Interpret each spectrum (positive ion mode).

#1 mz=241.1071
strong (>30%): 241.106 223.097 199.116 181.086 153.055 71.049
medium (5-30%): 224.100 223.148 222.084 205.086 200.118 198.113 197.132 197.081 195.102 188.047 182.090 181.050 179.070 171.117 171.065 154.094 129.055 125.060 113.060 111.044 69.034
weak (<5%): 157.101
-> Ion C12H17O5+, likely [M+H]+ of C12H16O5; structure open. Confidence 0.97. Observed at 289 s.
Fragment ions: 69.034 C4H5O+; 71.049 C4H7O+; 111.044 C6H7O2+; 113.060 C6H9O2+; 125.060 C7H9O2+; 129.055 C6H9O3+; 153.055 C8H9O3+; 171.065 C8H11O4+; 179.070 C10H11O3+; 181.050 C9H9O4+; 181.086 C10H13O3+; 195.102 C11H15O3+; 197.081 C10H13O4+; 205.086 C12H13O3+; 223.097 C12H15O4+; 241.106 precursor

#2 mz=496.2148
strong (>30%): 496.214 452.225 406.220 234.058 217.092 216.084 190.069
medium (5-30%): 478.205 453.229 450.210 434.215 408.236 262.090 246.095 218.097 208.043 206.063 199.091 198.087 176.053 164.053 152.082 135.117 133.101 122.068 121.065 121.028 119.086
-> Neutral losses: H2O to 478.205, CO2 to 452.225. Formula candidates: C28H34NO5S+ (score 0.60, explains 88%). If C28H34NO5S+: fragment formulas: 478.205 C28H32NO4S+, 452.225 C27H34NO3S+, 450.210 C27H32NO3S+, 434.215 C27H32NO2S+, 408.236 C26H34NOS+, 406.220 C26H32NOS+, 262.090 C14H16NO2S+, 246.095 C14H16NOS+, 234.058 C12H12NO2S+, 216.084 C13H14NS+, 208.043 C10H10NO2S+, 206.063 C11H12NOS+, 190.069 C11H12NS+, 176.053 C10H10NS+, 164.053 C9H10NS+, 135.117 C10H15+, 133.101 C10H13+, 121.065 C8H9O+, 121.028 C7H5O2+, 119.086 C9H11+. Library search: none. Observed at 291 s.

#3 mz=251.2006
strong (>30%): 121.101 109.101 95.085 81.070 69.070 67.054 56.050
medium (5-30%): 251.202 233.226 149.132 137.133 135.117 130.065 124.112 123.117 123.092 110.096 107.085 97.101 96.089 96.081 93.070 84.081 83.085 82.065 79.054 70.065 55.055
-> Small ions: 149.132 C11H17+, 137.133 C10H17+, 135.117 C10H15+, 123.117 C9H15+, 109.101 C8H13+, 107.085 C8H11+, 97.101 C7H13+, 95.085 C7H11+, 93.070 C7H9+, 83.085 C6H11+, 81.070 C6H9+, 79.054 C6H7+, 69.070 C5H9+, 67.054 C5H7+, 55.055 C4H7+. No confident formula. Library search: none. Observed at 291 s.

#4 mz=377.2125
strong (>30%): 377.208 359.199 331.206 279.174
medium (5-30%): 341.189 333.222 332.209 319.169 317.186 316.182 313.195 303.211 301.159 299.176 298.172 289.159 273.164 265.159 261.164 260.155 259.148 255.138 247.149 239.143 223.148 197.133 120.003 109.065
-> Small ions: 109.065 C7H9O+. No confident formula. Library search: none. Observed at 291 s.

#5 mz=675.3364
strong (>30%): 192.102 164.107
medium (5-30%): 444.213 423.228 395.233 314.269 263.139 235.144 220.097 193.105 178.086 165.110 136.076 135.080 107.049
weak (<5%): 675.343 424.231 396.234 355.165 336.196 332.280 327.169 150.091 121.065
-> Tentative composition C37H47N4O8+. Confidence 0.51. Observed at 292 s.
Fragment ions: 107.049 C7H7O+; 121.065 C8H9O+; 135.080 C9H11O+; 136.076 C8H10NO+; 164.107 C10H14NO+; 178.086 C10H12NO2+; 192.102 C11H14NO2+; 220.097 C12H14NO3+; 235.144 C13H19N2O2+; 263.139 C14H19N2O3+; 314.269 C18H36NO3+; 395.233 C24H31N2O3+; 423.228 C25H31N2O4+; 444.213 C23H30N3O6+; 675.343 precursor

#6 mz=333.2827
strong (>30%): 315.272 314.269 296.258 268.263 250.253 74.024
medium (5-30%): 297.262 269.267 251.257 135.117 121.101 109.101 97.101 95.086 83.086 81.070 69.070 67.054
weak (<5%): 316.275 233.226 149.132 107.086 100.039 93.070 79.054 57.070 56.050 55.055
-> Small ions: 109.101 C8H13+, 97.101 C7H13+, 95.086 C7H11+, 83.086 C6H11+, 81.070 C6H9+, 74.024 C2H4NO2+, 69.070 C5H9+, 67.054 C5H7+. No confident formula. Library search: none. Observed at 294 s.

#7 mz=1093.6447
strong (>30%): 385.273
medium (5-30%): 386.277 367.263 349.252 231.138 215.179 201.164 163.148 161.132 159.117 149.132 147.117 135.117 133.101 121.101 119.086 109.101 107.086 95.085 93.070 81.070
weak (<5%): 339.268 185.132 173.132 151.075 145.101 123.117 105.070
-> Small ions: 163.148 C12H19+, 161.132 C12H17+, 159.117 C12H15+, 149.132 C11H17+, 147.117 C11H15+, 135.117 C10H15+, 133.101 C10H13+, 119.086 C9H11+, 109.101 C8H13+, 107.086 C8H11+, 95.085 C7H11+, 93.070 C7H9+, 81.070 C6H9+. No confident formula. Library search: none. Observed at 295 s.

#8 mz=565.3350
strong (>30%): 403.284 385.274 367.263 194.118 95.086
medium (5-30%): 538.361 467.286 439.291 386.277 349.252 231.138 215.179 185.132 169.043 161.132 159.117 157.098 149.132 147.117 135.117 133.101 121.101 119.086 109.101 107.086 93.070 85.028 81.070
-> Small ions: 161.132 C12H17+, 159.117 C12H15+, 149.132 C11H17+, 147.117 C11H15+, 135.117 C10H15+, 133.101 C10H13+, 119.086 C9H11+, 109.101 C8H13+, 107.086 C8H11+, 95.086 C7H11+, 93.070 C7H9+, 85.028 C4H5O2+, 81.070 C6H9+. No confident formula. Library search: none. Observed at 295 s.

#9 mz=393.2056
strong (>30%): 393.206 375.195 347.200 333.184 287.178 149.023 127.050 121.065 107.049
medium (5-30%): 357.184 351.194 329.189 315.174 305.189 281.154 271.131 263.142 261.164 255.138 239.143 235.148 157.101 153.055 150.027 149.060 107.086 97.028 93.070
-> Tentative composition C25H29O4+. This scan alone may not settle the call. Confidence 0.79. Observed at 296 s.
Fragment ions: 93.070 C7H9+; 97.028 C5H5O2+; 107.049 C7H7O+; 107.086 C8H11+; 121.065 C8H9O+; 149.023 C8H5O3+; 149.060 C9H9O2+; 153.055 C8H9O3+; 157.101 C12H13+; 235.148 C18H19+; 239.143 C17H19O+; 255.138 C17H19O2+; 261.164 C20H21+; 263.142 C19H19O+; 281.154 C19H21O2+; 315.174 C23H23O+; 333.184 C23H25O2+; 347.200 C24H27O2+; 351.194 C23H27O3+; 357.184 C25H25O2+; 375.195 C25H27O3+; 393.206 precursor

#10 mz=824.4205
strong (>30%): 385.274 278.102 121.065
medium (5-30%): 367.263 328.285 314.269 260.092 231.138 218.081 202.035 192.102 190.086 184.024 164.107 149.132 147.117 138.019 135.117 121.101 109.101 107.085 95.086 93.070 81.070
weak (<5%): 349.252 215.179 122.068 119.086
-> Small ions: 164.107 C10H14NO+, 149.132 C11H17+, 147.117 C11H15+, 135.117 C10H15+, 121.065 C8H9O+, 109.101 C8H13+, 107.085 C8H11+, 95.086 C7H11+, 93.070 C7H9+, 81.070 C6H9+. No confident formula. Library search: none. Observed at 297 s.

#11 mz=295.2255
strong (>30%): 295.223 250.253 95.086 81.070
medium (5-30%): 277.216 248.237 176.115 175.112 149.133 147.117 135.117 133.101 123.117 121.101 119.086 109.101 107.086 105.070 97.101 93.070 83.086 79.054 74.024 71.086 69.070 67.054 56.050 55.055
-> Neutral losses: H2O to 277.216. Small ions: 149.133 C11H17+, 147.117 C11H15+, 135.117 C10H15+, 133.101 C10H13+, 123.117 C9H15+, 119.086 C9H11+, 109.101 C8H13+, 107.086 C8H11+, 105.070 C8H9+, 97.101 C7H13+, 95.086 C7H11+, 93.070 C7H9+, 83.086 C6H11+, 81.070 C6H9+, 79.054 C6H7+, 74.024 C2H4NO2+, 71.086 C5H11+, 69.070 C5H9+, 67.054 C5H7+, 56.050 C3H6N+, 55.055 C4H7+. No confident formula. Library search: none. Observed at 297 s.

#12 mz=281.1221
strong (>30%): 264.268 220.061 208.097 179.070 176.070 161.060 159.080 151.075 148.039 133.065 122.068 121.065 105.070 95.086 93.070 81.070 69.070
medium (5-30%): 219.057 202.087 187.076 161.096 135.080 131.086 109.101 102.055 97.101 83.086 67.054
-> Small ions: 135.080 C9H11O+, 131.086 C10H11+, 121.065 C8H9O+, 109.101 C8H13+, 105.070 C8H9+, 102.055 C4H8NO2+, 97.101 C7H13+, 95.086 C7H11+, 93.070 C7H9+, 83.086 C6H11+, 81.070 C6H9+, 69.070 C5H9+, 67.054 C5H7+. No confident formula. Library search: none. Observed at 298 s.

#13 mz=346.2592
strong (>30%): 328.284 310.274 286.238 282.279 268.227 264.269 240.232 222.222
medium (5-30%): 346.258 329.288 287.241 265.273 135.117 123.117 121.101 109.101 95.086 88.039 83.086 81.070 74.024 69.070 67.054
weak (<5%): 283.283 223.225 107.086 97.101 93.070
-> Ion C18H36NO5+, likely [M+H]+ of C18H35NO5; structure open. Confidence 0.88. Observed at 298 s.
Fragment ions: 67.054 C5H7+; 69.070 C5H9+; 74.024 C2H4NO2+; 81.070 C6H9+; 83.086 C6H11+; 88.039 C3H6NO2+; 93.070 C7H9+; 95.086 C7H11+; 97.101 C7H13+; 107.086 C8H11+; 109.101 C8H13+; 123.117 C9H15+; 135.117 C10H15+; 222.222 C15H28N+; 240.232 C15H30NO+; 268.227 C16H30NO2+; 286.238 C16H32NO3+; 346.258 precursor

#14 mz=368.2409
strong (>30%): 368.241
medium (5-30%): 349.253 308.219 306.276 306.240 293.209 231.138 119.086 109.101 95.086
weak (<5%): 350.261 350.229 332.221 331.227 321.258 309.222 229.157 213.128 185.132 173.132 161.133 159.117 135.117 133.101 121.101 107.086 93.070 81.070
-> Tentative composition C18H35NNaO5+. Confidence 0.83. Observed at 298 s.
Fragment ions: 81.070 C6H9+; 93.070 C7H9+; 95.086 C7H11+; 107.086 C8H11+; 109.101 C8H13+; 119.086 C9H11+; 133.101 C10H13+; 135.117 C10H15+; 159.117 C12H15+; 161.133 C12H17+; 173.132 C13H17+; 185.132 C14H17+; 213.128 C15H17O+; 231.138 C15H19O2+; 293.209 C16H30NaO3+; 306.240 C17H33NNaO2+; 308.219 C16H31NNaO3+; 350.229 C18H33NNaO4+; 368.241 precursor
Structure candidates for C18H35NO5 [M+Na]+, most likely first: CCCCCCCC(O)CCC(NC(=O)C(C)(C)CO)C(=O)OC, p=0.07; CC1NC(CCC(O)CCCCCCC(O)CC(=O)O)CCC1O, p=0.03; not listed, p=0.90

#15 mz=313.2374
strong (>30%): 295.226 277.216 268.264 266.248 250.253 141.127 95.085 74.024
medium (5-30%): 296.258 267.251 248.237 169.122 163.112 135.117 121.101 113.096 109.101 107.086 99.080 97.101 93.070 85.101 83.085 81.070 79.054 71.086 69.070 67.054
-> Ion formula C18H33O4+; adduct and structure open. Confidence 0.98. Observed at 301 s.
Fragment ions: 67.054 C5H7+; 69.070 C5H9+; 71.086 C5H11+; 79.054 C6H7+; 81.070 C6H9+; 83.085 C6H11+; 85.101 C6H13+; 93.070 C7H9+; 95.085 C7H11+; 97.101 C7H13+; 99.080 C6H11O+; 107.086 C8H11+; 109.101 C8H13+; 113.096 C7H13O+; 135.117 C10H15+; 141.127 C9H17O+; 163.112 C11H15O+; 169.122 C10H17O2+; 277.216 C18H29O2+; 295.226 C18H31O3+

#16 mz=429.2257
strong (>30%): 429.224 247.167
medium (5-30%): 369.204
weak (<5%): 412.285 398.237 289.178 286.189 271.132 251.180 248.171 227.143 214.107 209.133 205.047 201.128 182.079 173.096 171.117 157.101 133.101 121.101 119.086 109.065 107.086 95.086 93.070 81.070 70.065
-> Tentative composition C23H34NaO6+. This scan alone may not settle the call. Confidence 0.62. Observed at 302 s.
Fragment ions: 81.070 C6H9+; 93.070 C7H9+; 95.086 C7H11+; 107.086 C8H11+; 109.065 C7H9O+; 119.086 C9H11+; 133.101 C10H13+; 171.117 C13H15+; 173.096 C12H13O+; 201.128 C14H17O+; 205.047 C9H10NaO4+; 209.133 C16H17+; 227.143 C16H19O+; 247.167 C14H24NaO2+; 251.180 C19H23+; 271.132 C17H19O3+; 289.178 C16H26NaO3+; 369.204 C21H30NaO4+; 429.224 precursor

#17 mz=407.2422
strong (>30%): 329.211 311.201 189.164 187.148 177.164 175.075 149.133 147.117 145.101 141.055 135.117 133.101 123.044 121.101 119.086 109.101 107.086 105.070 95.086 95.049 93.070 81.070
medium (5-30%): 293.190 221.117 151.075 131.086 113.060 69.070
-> Tentative composition C23H35O6+. Confidence 0.63. Observed at 302 s.
Fragment ions: 69.070 C5H9+; 81.070 C6H9+; 93.070 C7H9+; 95.049 C6H7O+; 95.086 C7H11+; 105.070 C8H9+; 107.086 C8H11+; 109.101 C8H13+; 113.060 C6H9O2+; 119.086 C9H11+; 123.044 C7H7O2+; 131.086 C10H11+; 133.101 C10H13+; 135.117 C10H15+; 141.055 C7H9O3+; 145.101 C11H13+; 147.117 C11H15+; 149.133 C11H17+; 151.075 C9H11O2+; 175.075 C11H11O2+; 177.164 C13H21+; 187.148 C14H19+; 189.164 C14H21+; 221.117 C13H17O3+; 293.190 C21H25O+; 311.201 C21H27O2+; 329.211 C21H29O3+

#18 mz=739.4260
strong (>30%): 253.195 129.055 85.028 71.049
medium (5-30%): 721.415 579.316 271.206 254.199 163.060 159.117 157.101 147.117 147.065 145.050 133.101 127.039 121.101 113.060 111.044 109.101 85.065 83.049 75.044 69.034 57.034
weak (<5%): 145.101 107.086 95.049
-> [M+H]+ of C39H62O13; a weak lead is CC1OC(OC2C(OC3CCC4(C)C(=CCC5C4CCC4(C)C5CC5OC6(CCC(CO)CO6)C(C)C54)C3)OC(CO)C(O)C2O)C(O)C(O)C1O or something close to it. Confidence 0.52. Observed at 302 s.
Fragment ions: 57.034 C3H5O+; 69.034 C4H5O+; 71.049 C4H7O+; 75.044 C3H7O2+; 83.049 C5H7O+; 85.028 C4H5O2+; 85.065 C5H9O+; 95.049 C6H7O+; 107.086 C8H11+; 109.101 C8H13+; 111.044 C6H7O2+; 113.060 C6H9O2+; 127.039 C6H7O3+; 129.055 C6H9O3+; 133.101 C10H13+; 145.050 C6H9O4+; 145.101 C11H13+; 147.065 C6H11O4+; 147.117 C11H15+; 157.101 C12H13+; 159.117 C12H15+; 163.060 C6H11O5+; 253.195 C19H25+; 271.206 C19H27O+; 579.316 C31H47O10+; 721.415 C39H61O12+

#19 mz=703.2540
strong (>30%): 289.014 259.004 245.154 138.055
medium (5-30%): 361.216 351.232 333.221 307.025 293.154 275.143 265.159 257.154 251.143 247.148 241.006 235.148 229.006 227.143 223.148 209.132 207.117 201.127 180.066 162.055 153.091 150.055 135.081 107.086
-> Small ions: 138.055 C7H8NO2+, 135.081 C9H11O+, 107.086 C8H11+. Formula candidates: C30H43N2O17+ (score 0.11, explains 100%). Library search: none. Observed at 304 s.

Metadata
Organism or sample type: Alternaria
MS platform: Q Exactive
Time: 3 weeks
Material: fungal culture extract
Method: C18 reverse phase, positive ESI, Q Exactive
Extract: ethyl acetate
Dataset: Chemical and Genetic Fungal Diversity
MassIVE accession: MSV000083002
